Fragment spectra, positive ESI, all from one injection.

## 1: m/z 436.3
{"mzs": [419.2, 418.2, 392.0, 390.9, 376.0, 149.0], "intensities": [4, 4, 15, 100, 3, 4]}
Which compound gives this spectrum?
Best ion formula, uncertain: C26H46NO4+. The call may need more than this one scan. Retention 999 s. Collision energy 35.

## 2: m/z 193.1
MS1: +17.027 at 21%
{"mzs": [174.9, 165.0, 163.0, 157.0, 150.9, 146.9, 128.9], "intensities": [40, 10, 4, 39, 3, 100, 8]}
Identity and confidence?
Best ion formula, uncertain: C7H13O6+. The call may need more than this one scan. Retention 1000 s. Collision energy 35.

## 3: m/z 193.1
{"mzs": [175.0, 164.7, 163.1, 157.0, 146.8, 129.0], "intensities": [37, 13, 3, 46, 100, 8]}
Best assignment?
Best ion formula, uncertain: C7H13O6+. The call may need more than this one scan. Retention 1002 s. Collision energy 35.

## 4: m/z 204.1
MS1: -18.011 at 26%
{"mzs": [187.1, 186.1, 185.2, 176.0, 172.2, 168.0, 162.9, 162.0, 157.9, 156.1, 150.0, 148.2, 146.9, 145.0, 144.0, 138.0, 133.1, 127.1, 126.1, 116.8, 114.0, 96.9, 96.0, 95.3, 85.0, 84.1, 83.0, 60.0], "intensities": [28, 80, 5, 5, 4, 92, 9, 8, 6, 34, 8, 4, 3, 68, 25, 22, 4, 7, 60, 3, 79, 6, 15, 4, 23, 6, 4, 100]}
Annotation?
Best ion formula, uncertain: C8H14NO5+. The call may need more than this one scan. Retention 1003 s. Collision energy 35.

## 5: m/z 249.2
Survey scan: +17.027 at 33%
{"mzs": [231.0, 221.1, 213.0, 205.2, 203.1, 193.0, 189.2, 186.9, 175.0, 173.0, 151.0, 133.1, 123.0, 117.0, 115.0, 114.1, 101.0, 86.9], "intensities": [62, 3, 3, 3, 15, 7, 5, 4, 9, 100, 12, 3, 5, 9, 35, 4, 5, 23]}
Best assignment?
Best ion formula, uncertain: C13H29O4+. The call may need more than this one scan. Retention 1003 s. Collision energy 35.

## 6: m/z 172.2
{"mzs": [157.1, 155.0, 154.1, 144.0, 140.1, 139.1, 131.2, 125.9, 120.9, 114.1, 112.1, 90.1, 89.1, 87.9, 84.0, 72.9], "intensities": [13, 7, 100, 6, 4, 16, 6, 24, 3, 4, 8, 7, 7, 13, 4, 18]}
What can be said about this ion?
Best ion formula, uncertain: C10H22NO+. A better scan would help confirm this. Retention 1007 s. Collision energy 35.

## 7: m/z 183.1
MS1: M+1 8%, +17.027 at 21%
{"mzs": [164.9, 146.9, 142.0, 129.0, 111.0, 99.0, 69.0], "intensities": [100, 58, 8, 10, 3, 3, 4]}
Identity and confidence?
Best ion formula, uncertain: C6H15O6+. A better scan would help confirm this. Retention 1010 s. Collision energy 35.

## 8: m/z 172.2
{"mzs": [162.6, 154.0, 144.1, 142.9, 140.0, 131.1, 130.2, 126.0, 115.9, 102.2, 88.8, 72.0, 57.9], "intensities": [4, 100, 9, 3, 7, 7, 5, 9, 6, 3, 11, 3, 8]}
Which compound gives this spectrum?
Best ion formula, uncertain: C10H22NO+. A better scan would help confirm this. The spectrum may be mixed. Retention 1011 s. Collision energy 35.

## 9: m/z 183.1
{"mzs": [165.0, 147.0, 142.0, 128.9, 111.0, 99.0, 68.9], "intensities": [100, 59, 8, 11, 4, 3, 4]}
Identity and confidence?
Best ion formula, uncertain: C6H15O6+. A better scan would help confirm this. Retention 1012 s. Collision energy 35.

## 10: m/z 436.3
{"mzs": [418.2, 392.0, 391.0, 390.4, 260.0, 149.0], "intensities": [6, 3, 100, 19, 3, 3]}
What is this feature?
Best ion formula, uncertain: C26H46NO4+. The call may need more than this one scan. Retention 1013 s. Collision energy 35.

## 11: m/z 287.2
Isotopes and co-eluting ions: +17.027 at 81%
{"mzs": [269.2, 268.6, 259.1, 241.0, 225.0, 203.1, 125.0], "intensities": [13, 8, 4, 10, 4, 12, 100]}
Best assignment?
Best ion formula, uncertain: C16H31O4+. The call may need more than this one scan. Retention 1017 s. Collision energy 35.

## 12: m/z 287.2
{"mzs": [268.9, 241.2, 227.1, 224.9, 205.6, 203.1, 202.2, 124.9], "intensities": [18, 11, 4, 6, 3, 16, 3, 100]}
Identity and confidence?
Best ion formula, uncertain: C16H31O4+. The call may need more than this one scan. The spectrum may be mixed. Retention 1019 s. Collision energy 35.

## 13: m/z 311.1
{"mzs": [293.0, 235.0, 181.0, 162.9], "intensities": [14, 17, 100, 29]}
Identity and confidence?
Best ion formula, uncertain: C12H15N4O4S+. The call may need more than this one scan. The spectrum may be mixed. Retention 1021 s. Collision energy 35.
Ranked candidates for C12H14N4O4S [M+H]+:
- Sulfadimethoxine, COc1cc(NS(=O)(=O)c2ccc(N)cc2)nc(OC)n1, p=0.29
- sulphamoprine, COc1cc(OC)nc(NS(=O)(=O)c2ccc(N)cc2)n1, p=0.08
- Sulfadoxine, COc1ncnc(NS(=O)(=O)c2ccc(N)cc2)c1OC, p=0.04
- other, p=0.59

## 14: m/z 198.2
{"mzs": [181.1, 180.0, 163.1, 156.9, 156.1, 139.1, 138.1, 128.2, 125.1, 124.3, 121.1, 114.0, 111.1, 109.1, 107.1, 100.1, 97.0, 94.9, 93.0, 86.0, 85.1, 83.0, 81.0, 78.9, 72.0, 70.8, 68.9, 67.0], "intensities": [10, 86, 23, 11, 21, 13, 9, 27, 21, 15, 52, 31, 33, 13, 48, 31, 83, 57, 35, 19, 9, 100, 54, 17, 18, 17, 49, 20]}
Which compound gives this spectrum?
Best ion formula, uncertain: C12H24NO+. The call may need more than this one scan. The spectrum may be mixed. Retention 1023 s. Collision energy 35.

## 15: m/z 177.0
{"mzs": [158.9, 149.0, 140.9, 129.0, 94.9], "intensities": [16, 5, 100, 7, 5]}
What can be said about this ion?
Best ion formula, uncertain: C6H9O6+. The call may need more than this one scan. Retention 1024 s. Collision energy 35.

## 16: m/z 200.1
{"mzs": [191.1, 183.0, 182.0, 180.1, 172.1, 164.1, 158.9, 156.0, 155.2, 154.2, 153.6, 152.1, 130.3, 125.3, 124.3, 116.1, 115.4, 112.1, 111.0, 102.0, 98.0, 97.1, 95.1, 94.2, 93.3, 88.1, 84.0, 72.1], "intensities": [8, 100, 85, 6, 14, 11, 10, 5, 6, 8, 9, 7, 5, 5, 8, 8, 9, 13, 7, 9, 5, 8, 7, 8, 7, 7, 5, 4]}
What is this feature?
Best ion formula, uncertain: C6H18NO6+. This ion alone may not settle the call. The spectrum may be mixed. Retention 1025 s. Collision energy 35.

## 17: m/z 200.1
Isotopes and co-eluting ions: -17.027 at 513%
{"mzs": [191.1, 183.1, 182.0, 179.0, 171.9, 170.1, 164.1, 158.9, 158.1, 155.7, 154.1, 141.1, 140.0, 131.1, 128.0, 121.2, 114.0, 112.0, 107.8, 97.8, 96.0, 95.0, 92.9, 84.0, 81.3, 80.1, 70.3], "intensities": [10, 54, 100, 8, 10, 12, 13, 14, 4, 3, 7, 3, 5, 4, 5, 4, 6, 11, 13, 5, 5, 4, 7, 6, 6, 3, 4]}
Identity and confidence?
Best ion formula, uncertain: C6H18NO6+. This ion alone may not settle the call. Retention 1027 s. Collision energy 35.

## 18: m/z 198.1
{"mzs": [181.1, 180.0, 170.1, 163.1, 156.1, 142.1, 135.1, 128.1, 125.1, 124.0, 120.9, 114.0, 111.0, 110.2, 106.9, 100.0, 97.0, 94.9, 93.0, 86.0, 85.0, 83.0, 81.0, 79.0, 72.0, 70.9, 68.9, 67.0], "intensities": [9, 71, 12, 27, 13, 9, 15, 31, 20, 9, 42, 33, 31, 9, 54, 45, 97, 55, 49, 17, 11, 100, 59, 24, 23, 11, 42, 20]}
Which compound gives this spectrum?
Best ion formula, uncertain: C6H16NO6+. The call may need more than this one scan. The spectrum may be mixed. Retention 1031 s. Collision energy 35.

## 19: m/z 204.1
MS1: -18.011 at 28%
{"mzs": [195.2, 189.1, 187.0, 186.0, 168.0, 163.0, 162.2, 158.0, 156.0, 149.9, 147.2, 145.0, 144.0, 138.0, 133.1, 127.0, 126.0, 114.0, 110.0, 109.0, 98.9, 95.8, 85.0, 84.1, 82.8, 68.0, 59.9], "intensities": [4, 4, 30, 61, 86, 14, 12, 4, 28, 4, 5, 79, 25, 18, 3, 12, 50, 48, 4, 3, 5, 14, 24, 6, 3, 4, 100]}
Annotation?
Composition C8H14NO5+; not identified further. A better scan would help confirm this. Retention 1033 s. Collision energy 35.

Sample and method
Listed for the study as a whole: Petroselinum crispum, blank sample
Instrument: LTQ-FT (Thermo Fisher Scientific)
Sample metadata: treatment: greenhouse grown, 15N labeled; organism: Petroselinum crispum; cultivar: Paramount
Study: LC-MS analysis of parsley
